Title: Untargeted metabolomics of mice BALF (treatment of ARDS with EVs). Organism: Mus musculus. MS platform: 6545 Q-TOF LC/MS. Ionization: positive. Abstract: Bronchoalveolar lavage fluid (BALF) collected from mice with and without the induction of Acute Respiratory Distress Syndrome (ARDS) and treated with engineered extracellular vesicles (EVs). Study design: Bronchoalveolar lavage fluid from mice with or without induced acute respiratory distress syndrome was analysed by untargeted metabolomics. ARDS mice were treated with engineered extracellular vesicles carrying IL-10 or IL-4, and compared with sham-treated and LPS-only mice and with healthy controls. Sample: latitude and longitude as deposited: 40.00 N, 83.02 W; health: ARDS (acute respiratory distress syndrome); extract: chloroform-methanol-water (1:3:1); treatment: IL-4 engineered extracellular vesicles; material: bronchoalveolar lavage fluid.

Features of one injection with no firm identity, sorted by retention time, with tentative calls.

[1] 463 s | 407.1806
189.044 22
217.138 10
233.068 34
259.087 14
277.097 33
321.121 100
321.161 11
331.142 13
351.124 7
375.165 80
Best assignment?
Tentative formulas, best first: C21H25F2N2O4+ (73% of fragment height); C21H28FN2O3S+ (74% of fragment height). Top candidate: [M+H]+ of C21H24F2N2O4. Under C21H25F2N2O4+: main product ions: 321.121 C20H15F2N2+, 277.097 C14H14FN2O3+, 259.087 C14H12FN2O2+, 217.138 C15H18F+.

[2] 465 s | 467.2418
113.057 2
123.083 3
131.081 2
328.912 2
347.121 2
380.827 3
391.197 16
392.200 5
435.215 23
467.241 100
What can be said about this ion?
Tentative composition C26H36NaO6+.

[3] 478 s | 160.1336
55.054 24 [C4H7+ (loss of C4H11NO2)]
81.951 7
84.958 12
96.937 18
114.128 100 [C7H16N+ (loss of CH2O2)]
116.931 4
126.946 3
127.942 4
134.941 4
136.931 3
Annotation?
Composition C8H18NO2+; not identified further. Likely class: Carboxylic acids and derivatives. A better scan would help confirm this. Estimated probability 0.98.

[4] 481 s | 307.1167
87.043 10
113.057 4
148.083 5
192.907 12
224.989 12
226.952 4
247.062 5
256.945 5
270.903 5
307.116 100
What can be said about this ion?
No confident match or formula.

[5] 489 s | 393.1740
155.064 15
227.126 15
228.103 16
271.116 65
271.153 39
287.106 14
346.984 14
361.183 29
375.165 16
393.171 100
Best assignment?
No annotation.

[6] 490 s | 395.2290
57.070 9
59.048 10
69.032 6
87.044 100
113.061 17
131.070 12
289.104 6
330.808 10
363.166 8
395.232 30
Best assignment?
Unknown.

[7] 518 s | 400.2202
73.029 100 [C3H5O2+]
89.059 41 [C4H9O2+]
100.111 7
117.054 17 [C5H9O3+]
133.087 34 [C6H13O3+]
205.106 9
255.086 9
316.896 7
327.200 37 [C14H31O8+ (loss of C2H3NO2)]
400.221 7 [C16H34NO10+ precursor]
Identity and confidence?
Tentative composition C16H34NO10+. Estimated probability 0.65.
Candidates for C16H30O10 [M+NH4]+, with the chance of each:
- O=C(O)CCOCCOCCOCCOCCOCCOCCC(=O)O: 0.38
- O=COCCOCCOCCOCCOCCOCCOCCOC=O (in silico): 0.03
- other: 0.59

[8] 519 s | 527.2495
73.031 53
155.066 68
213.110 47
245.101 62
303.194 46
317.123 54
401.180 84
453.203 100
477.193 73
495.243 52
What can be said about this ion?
Not annotated.

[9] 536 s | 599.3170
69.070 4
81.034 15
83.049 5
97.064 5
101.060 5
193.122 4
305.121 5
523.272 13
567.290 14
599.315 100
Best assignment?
Neutral losses: CH4O to 567.290.

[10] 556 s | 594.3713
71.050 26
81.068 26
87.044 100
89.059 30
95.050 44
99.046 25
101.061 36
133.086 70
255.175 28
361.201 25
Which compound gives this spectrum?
Unassigned.

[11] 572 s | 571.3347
71.048 22
73.064 15
87.045 100 [C4H7O2+]
89.061 29 [C4H9O2+]
113.060 33 [C6H9O2+]
131.070 14 [C6H11O3+]
131.085 14 [C10H11+]
133.086 28 [C6H13O3+]
145.101 14 [C11H13+]
171.110 17
What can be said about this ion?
Tentative composition C26H51O13+. Estimated probability 0.55.

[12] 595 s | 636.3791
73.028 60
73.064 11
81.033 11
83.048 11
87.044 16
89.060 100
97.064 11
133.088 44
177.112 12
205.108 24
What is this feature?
No annotation.

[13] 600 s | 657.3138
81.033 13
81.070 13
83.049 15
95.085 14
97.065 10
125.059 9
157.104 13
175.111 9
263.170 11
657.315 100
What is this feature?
Tentative composition C32H49O14+.

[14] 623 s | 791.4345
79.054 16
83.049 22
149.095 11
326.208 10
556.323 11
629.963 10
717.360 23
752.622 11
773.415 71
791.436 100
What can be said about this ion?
No annotation.

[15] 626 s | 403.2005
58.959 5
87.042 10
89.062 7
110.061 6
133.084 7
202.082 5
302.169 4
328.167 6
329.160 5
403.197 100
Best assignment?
Neutral losses: C2H5NO2 to 328.167.

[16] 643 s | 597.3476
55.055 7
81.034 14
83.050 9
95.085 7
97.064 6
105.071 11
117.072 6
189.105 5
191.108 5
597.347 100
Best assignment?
No annotation.

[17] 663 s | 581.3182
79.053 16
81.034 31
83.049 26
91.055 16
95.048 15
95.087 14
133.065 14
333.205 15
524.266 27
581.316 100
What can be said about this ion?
Tentative composition C27H49O13+.

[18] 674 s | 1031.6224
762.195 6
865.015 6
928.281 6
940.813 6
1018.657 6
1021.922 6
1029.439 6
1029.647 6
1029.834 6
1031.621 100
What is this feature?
Tentative composition C46H95O24+. Another ion of the same compound would help confirm this.

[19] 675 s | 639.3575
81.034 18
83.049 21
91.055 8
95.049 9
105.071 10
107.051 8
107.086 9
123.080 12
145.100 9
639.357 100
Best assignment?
Not annotated.

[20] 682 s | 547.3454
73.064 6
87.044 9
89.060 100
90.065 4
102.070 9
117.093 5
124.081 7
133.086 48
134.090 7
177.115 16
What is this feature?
No confident match or formula.

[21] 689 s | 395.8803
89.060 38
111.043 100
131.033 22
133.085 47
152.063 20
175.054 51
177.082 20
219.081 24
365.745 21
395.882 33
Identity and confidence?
Not annotated.

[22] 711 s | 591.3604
83.050 10 [C5H7O+]
87.044 19 [C4H7O2+]
89.060 100 [C4H9O2+ from *CCOCCO]
98.069 9
109.066 14
133.087 38 [C6H13O3+ from *CCOCCOCCO]
149.098 13
265.162 12
389.976 15
400.253 16
Which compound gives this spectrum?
Likely HO-PEG13-OH, OCCOCCOCCOCCOCCOCCOCCOCCOCCOCCOCCOCCOCCO (C26H54O14, [M+H]+). Likely class: Organooxygen compounds. Estimated probability 0.85.
Candidates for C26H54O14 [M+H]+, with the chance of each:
- HO-PEG13-OH, OCCOCCOCCOCCOCCOCCOCCOCCOCCOCCOCCOCCOCCO: 0.85
- other: 0.15

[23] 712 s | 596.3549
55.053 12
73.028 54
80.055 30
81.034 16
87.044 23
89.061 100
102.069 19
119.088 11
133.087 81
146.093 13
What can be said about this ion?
No confident match or formula.

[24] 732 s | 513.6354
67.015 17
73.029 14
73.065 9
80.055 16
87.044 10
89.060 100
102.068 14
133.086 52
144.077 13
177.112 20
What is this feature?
Not annotated.

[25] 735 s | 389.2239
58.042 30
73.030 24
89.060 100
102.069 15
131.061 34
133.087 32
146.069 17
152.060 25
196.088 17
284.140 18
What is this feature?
No confident match or formula.

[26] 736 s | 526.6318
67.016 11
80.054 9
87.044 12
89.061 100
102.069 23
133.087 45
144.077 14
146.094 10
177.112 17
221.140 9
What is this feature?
Not annotated.

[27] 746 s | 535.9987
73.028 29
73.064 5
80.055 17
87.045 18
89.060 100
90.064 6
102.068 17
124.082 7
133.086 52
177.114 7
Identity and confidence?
No annotation.

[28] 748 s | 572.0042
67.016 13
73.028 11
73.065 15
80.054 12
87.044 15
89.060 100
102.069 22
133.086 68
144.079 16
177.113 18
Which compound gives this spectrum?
Tentative formulas, best first: C11H21NNaO20P2+ (70% of fragment height).

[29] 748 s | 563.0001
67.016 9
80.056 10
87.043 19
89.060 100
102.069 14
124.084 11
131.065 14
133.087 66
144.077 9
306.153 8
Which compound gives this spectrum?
No confident match or formula.

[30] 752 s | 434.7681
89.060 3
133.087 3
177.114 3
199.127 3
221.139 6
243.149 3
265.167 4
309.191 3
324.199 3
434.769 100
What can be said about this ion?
No annotation.

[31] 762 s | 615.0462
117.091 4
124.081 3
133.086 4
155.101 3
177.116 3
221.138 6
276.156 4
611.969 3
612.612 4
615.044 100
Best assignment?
Not annotated.

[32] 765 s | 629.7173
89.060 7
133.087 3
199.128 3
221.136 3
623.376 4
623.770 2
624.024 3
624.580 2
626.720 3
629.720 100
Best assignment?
Not annotated.

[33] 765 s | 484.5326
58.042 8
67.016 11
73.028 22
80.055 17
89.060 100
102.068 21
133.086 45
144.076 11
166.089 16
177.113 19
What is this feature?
Unknown.

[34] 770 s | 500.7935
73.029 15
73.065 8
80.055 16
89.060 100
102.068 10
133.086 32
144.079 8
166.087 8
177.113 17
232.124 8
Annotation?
No annotation.
